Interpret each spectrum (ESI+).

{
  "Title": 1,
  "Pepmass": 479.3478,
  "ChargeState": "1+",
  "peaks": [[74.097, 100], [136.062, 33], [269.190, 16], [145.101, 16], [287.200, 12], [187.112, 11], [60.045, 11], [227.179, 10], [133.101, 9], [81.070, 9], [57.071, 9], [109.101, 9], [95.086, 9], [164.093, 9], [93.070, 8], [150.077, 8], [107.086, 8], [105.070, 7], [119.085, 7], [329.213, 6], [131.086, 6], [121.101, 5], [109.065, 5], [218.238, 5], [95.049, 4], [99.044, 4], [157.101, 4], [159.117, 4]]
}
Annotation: Fragments with one fitting formula: 164.093 C7H10N5+, 150.077 C6H8N5+, 119.085 C9H11+, 109.101 C8H13+, 107.086 C8H11+, 105.070 C8H9+, 95.086 C7H11+, 93.070 C7H9+, 81.070 C6H9+, 74.097 C4H12N+. Formula: undetermined. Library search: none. Observed at 5.8 min.

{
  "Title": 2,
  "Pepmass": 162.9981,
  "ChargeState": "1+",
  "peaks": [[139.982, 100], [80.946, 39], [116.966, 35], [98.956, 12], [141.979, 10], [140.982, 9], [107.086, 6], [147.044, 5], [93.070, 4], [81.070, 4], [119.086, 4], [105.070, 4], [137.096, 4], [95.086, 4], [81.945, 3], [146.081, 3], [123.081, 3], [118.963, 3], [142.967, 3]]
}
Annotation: Likely inorganic or metal-containing ion. Observed at 5.8 min.

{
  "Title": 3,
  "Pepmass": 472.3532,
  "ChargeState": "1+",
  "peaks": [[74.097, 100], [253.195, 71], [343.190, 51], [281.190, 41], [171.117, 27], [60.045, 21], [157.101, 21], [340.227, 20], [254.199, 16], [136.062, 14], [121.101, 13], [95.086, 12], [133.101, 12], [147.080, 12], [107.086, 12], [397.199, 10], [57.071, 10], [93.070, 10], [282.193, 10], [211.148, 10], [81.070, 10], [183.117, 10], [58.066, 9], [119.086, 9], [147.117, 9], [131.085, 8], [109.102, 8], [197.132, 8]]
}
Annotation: Fragments with one fitting formula: 147.080 C10H11O+, 119.086 C9H11+, 109.102 C8H13+, 107.086 C8H11+, 95.086 C7H11+, 93.070 C7H9+, 74.097 C4H12N+. Formula candidates: C28H46N3O3+ 0.44. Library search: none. Observed at 5.9 min.

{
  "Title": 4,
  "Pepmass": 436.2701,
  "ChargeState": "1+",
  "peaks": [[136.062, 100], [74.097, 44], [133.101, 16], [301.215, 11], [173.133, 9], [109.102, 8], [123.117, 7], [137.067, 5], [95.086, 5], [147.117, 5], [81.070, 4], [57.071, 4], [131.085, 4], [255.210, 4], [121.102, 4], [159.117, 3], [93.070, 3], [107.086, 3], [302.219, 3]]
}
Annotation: Fragments with one fitting formula: 109.102 C8H13+, 95.086 C7H11+, 74.097 C4H12N+. Formula: undetermined. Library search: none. Observed at 6.0 min.

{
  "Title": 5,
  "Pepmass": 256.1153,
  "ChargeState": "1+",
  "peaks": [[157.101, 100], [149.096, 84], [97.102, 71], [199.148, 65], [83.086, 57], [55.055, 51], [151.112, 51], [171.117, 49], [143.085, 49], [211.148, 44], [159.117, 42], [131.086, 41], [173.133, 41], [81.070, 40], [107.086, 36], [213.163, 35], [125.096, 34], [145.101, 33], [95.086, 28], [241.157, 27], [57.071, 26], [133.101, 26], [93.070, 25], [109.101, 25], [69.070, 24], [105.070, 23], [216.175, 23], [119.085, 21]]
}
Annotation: Tentative composition C10H19NNaO5+. The call may need more than this one scan. Much of the strong signal is not assigned to this ion. Observed at 5.8 min.

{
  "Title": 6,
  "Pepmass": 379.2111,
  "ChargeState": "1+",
  "peaks": [[74.097, 100], [109.102, 27, "C8H13+"], [95.086, 24, "C7H11+"], [81.070, 22, "C6H9+"], [261.184, 21, "C17H25O2+"], [107.086, 20, "C8H11+"], [60.045, 17], [121.102, 17], [243.174, 16, "C17H23O+"], [93.070, 15, "C7H9+"], [145.101, 14], [119.086, 13, "C9H11+"], [136.062, 13], [133.101, 12], [217.859, 12], [57.071, 12, "C4H9+"], [105.070, 12, "C8H9+"], [101.024, 11, "C4H5O3+"], [137.096, 11, "C9H13O+"], [159.117, 11], [135.117, 10], [165.090, 10, "C10H13O2+"], [69.071, 10, "C5H9+"], [123.081, 10, "C8H11O+"], [123.117, 10], [95.050, 10, "C6H7O+"], [147.117, 9], [131.086, 9]]
}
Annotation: Likely formula C21H30O6 ([M+H]+, ion C21H31O6+). Observed at 5.7 min.

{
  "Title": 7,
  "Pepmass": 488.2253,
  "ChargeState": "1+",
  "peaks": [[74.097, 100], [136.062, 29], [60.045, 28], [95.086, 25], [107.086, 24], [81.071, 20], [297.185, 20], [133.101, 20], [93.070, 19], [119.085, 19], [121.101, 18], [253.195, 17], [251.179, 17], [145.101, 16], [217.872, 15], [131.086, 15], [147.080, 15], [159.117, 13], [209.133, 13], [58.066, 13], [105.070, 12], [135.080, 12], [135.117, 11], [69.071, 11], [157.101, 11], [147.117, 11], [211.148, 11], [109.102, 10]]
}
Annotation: Fragments with one fitting formula: 135.080 C9H11O+, 119.085 C9H11+, 109.102 C8H13+, 107.086 C8H11+, 105.070 C8H9+, 95.086 C7H11+, 93.070 C7H9+. Formula: undetermined. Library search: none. Observed at 5.8 min.

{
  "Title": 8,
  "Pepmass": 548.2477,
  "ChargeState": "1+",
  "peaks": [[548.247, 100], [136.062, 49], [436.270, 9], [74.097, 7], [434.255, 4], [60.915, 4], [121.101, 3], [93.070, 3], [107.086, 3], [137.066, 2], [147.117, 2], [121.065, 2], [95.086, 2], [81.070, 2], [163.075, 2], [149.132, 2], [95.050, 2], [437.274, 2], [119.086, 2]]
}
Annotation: Fragments with one fitting formula: 107.086 C8H11+, 93.070 C7H9+, 74.097 C4H12N+. Formula: undetermined. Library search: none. Observed at 5.9 min.

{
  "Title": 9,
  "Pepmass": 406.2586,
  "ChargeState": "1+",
  "peaks": [[74.097, 100, "C4H12N+"], [145.101, 34], [136.062, 25], [269.189, 21], [95.086, 19, "C7H11+"], [187.111, 18, "C13H15O+"], [60.045, 18, "C2H6NO+"], [227.179, 17, "C17H23+"], [105.070, 16, "C8H9+"], [109.101, 16, "C8H13+"], [121.101, 13], [107.086, 13, "C8H11+"], [81.070, 13, "C6H9+"], [147.117, 11], [119.086, 11, "C9H11+"], [93.070, 10, "C7H9+"], [133.101, 10], [159.117, 10], [57.071, 9, "C4H9+"], [131.085, 9], [157.101, 9], [287.201, 9, "C19H27O2+"], [217.865, 8], [109.065, 7, "C7H9O+"], [269.225, 7], [135.117, 6], [171.116, 6], [70.066, 6, "C4H8N+"]]
}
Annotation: Tentative composition C23H36NO5+. Observed at 5.8 min.

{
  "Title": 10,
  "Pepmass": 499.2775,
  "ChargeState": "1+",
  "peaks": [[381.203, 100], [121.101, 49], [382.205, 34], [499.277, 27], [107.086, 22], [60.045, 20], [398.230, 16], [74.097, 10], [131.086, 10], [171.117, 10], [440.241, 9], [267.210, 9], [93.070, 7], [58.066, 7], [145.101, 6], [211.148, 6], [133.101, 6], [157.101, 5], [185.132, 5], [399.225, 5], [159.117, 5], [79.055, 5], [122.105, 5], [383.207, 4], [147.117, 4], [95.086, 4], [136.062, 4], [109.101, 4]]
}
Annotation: Fragments with one fitting formula: 107.086 C8H11+, 93.070 C7H9+, 74.097 C4H12N+. Formula: undetermined. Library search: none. Observed at 6.0 min.

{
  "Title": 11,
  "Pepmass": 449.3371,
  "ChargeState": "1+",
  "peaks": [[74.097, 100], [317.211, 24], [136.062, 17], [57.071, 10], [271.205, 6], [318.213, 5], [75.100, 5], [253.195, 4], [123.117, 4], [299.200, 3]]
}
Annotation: Formula candidates: C26H45N2O4+ 0.56. If right, neutral C26H44N2O4, [M+H]+. If C26H45N2O4+: fragment formulas: 317.211 C20H29O3+, 271.205 C19H27O+, 74.097 C4H12N+, 57.071 C4H9+. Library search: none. Observed at 5.8 min.

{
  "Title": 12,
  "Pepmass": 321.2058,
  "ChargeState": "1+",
  "peaks": [[163.075, 100, "C10H11O2+"], [85.065, 96, "C5H9O+"], [69.034, 77, "C4H5O+"], [175.112, 76, "C12H15O+"], [74.097, 75], [189.091, 67, "C12H13O2+"], [187.112, 54, "C13H15O+"], [263.164, 53, "C16H23O3+ loss of C3H6O"], [109.101, 50, "C8H13+"], [107.086, 48, "C8H11+"], [105.070, 46, "C8H9+"], [161.096, 43, "C11H13O+"], [81.070, 43, "C6H9+"], [93.070, 42, "C7H9+"], [135.080, 40, "C9H11O+"], [171.080, 39, "C12H11O+"], [159.117, 39], [145.101, 38], [143.085, 38, "C11H11+"], [95.086, 38, "C7H11+"], [147.080, 37, "C10H11O+"], [119.086, 36, "C9H11+"], [131.086, 34], [133.101, 31], [107.049, 30, "C7H7O+"], [121.065, 30, "C8H9O+"], [157.101, 30], [67.055, 26, "C5H7+"]]
}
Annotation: Likely formula C19H28O4 ([M+H]+, ion C19H29O4+). Observed at 5.7 min.

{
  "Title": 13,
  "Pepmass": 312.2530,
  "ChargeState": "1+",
  "peaks": [[269.190, 100], [159.080, 97, "C11H11O+"], [147.080, 93, "C10H11O+"], [161.096, 74, "C11H13O+"], [185.096, 67], [187.112, 60], [60.045, 56, "C2H6NO+"], [270.243, 44, "C16H32NO2+ loss of C2H2O"], [69.070, 37, "C5H9+"], [95.086, 37, "C7H11+"], [107.086, 33, "C8H11+"], [312.255, 30, "C18H34NO3+ (precursor)"], [81.070, 30, "C6H9+"], [109.101, 29, "C8H13+"], [252.232, 27, "C16H30NO+ loss of C2H4O2"], [267.174, 27], [131.086, 27], [74.097, 26, "C4H12N+"], [209.133, 25], [133.102, 24], [251.180, 24], [121.101, 24], [119.086, 23, "C9H11+"], [145.065, 22, "C10H9O+"], [83.086, 22, "C6H11+"], [114.128, 22, "C7H16N+"], [171.116, 21], [93.070, 20, "C7H9+"]]
}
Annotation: Tentative composition C18H34NO3+. Observed at 5.9 min.

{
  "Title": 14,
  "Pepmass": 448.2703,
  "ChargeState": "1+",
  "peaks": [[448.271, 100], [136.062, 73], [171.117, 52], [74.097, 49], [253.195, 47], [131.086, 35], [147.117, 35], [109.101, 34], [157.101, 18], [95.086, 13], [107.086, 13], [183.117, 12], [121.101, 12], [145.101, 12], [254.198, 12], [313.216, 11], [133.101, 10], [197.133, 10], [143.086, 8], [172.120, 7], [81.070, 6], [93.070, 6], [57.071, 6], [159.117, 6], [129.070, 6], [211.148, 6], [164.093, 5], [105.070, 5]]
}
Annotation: Fragments with one fitting formula: 143.086 C11H11+, 129.070 C10H9+, 109.101 C8H13+, 107.086 C8H11+, 105.070 C8H9+, 95.086 C7H11+, 93.070 C7H9+, 81.070 C6H9+, 74.097 C4H12N+. Formula: undetermined. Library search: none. Observed at 6.0 min.

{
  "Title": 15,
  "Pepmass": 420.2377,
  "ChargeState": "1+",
  "peaks": [[58.066, 100, "C3H8N+"], [100.076, 62, "C5H10NO+"], [74.097, 42, "C4H12N+"], [378.227, 38, "C21H32NO5+ loss of C2H2O"], [420.237, 36, "C23H34NO6+ (precursor)"], [361.199, 29], [301.179, 26], [128.071, 20, "C6H10NO2+"], [360.216, 20, "C21H30NO4+ loss of C2H4O2"], [283.169, 15, "C19H23O2+"], [315.195, 14], [136.062, 14], [255.174, 13, "C18H23O+"], [343.189, 11], [231.138, 10, "C15H19O2+"], [205.122, 10, "C13H17O2+"], [379.230, 10], [333.204, 9], [177.127, 9, "C12H17O+"], [107.086, 9, "C8H11+"], [362.203, 8], [114.091, 7, "C6H12NO+"], [275.163, 7], [302.183, 7], [175.112, 6, "C12H15O+"], [88.076, 6, "C4H10NO+"], [97.065, 6, "C6H9O+"], [159.117, 6]]
}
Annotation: Tentative composition C23H34NO6+. Observed at 5.9 min.

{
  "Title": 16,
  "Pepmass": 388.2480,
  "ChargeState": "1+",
  "peaks": [[74.097, 100, "C4H12N+"], [213.163, 51, "C16H21+"], [269.190, 42, "C19H25O+"], [253.194, 34], [109.101, 31, "C8H13+"], [107.086, 31, "C8H11+"], [329.210, 28], [60.045, 27, "C2H6NO+"], [93.070, 27, "C7H9+"], [251.179, 27], [121.102, 27], [145.101, 26], [95.086, 26, "C7H11+"], [58.066, 24, "C3H8N+"], [119.085, 24, "C9H11+"], [147.080, 24, "C10H11O+"], [187.111, 23, "C13H15O+"], [133.101, 23], [147.117, 22], [81.070, 22, "C6H9+"], [136.061, 21], [157.101, 20], [388.245, 19, "C23H34NO4+ (precursor)"], [197.132, 18, "C15H17+"], [105.070, 18, "C8H9+"], [159.117, 18], [171.117, 18], [131.086, 16]]
}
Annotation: Tentative composition C23H34NO4+. Observed at 5.9 min.

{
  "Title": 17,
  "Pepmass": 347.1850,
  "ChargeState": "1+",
  "peaks": [[329.174, 100, "C20H25O4+ loss of H2O"], [201.091, 62, "C13H13O2+"], [301.179, 40, "C19H25O3+ loss of CH2O2"], [330.178, 25], [347.182, 21, "C20H27O5+ (precursor)"], [285.185, 19, "C19H25O2+ loss of CH2O3"], [107.086, 17, "C8H11+"], [283.169, 16, "C19H23O2+ loss of CH2O2 + H2O"], [95.086, 14, "C7H11+"], [121.101, 14], [81.070, 14, "C6H9+"], [213.127, 13, "C15H17O+"], [227.106, 12, "C15H15O2+"], [74.097, 12], [219.101, 12, "C13H15O3+"], [315.195, 12], [60.045, 11], [109.102, 11, "C8H13+"], [202.094, 10], [213.091, 10, "C14H13O2+"], [105.070, 10, "C8H9+"], [119.086, 9, "C9H11+"], [147.117, 9], [93.070, 9, "C7H9+"], [255.174, 9, "C18H23O+ loss of C2H4O4"], [133.101, 9], [139.075, 9, "C8H11O2+"], [302.183, 9]]
}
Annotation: Ion formula C20H27O5+; adduct and structure open. A better scan would help confirm this. Observed at 5.9 min.

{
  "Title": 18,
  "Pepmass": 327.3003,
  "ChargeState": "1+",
  "peaks": [[271.205, 100], [147.080, 87, "C10H11O+"], [60.045, 54, "C2H6NO+"], [203.106, 49], [161.096, 27, "C11H13O+"], [74.097, 21, "C4H12N+"], [109.101, 18, "C8H13+"], [141.127, 13, "C9H17O+"], [57.071, 11, "C4H9+"], [81.070, 10, "C6H9+"], [95.086, 10, "C7H11+"], [253.194, 9], [71.086, 9, "C5H11+"], [121.101, 9], [119.086, 8, "C9H11+"], [133.101, 8], [269.189, 8], [59.050, 7, "C3H7O+"], [312.253, 7], [107.086, 7, "C8H11+"], [171.080, 6], [123.117, 6], [163.112, 5, "C11H15O+"], [259.206, 5], [171.116, 5], [215.107, 5], [120.081, 5, "C8H10N+"], [149.096, 5, "C10H13O+"]]
}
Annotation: Tentative composition C19H39N2O2+. The call may need more than this one scan. Observed at 6.0 min.

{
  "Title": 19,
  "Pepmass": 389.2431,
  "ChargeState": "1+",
  "peaks": [[313.179, 100, "C20H25O3+ loss of C2H8N2O"], [74.097, 42, "C4H12N+"], [314.182, 24], [185.096, 19, "C13H13O+"], [60.045, 15, "C2H6NO+"], [159.080, 14, "C11H11O+"], [107.086, 11, "C8H11+"], [136.062, 10], [95.086, 10, "C7H11+"], [81.070, 10, "C6H9+"], [121.101, 10], [109.101, 9, "C8H13+"], [131.085, 9], [157.101, 9], [58.066, 8, "C3H8N+"], [133.101, 8], [105.070, 8, "C8H9+"], [145.101, 7], [267.174, 7, "C19H23O+"], [147.117, 7], [119.086, 7, "C9H11+"], [213.163, 6], [99.044, 6, "C5H7O2+"], [93.070, 6, "C7H9+"], [149.096, 6, "C10H13O+"], [143.085, 5, "C11H11+"], [69.071, 5, "C5H9+"], [173.133, 5]]
}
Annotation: Tentative composition C22H33N2O4+. Another ion of the same compound would help confirm this. Observed at 5.7 min.

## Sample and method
Source given for the study: environmental samples
Acquired on: Q Exactive HF
Preparation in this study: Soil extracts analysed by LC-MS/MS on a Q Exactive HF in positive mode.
Method: positive mode LC-MS/MS, Q Exactive HF
Material: forest soil
Setting: forest
Dataset: Tuebingen Forest Soil Meta-Metabolome
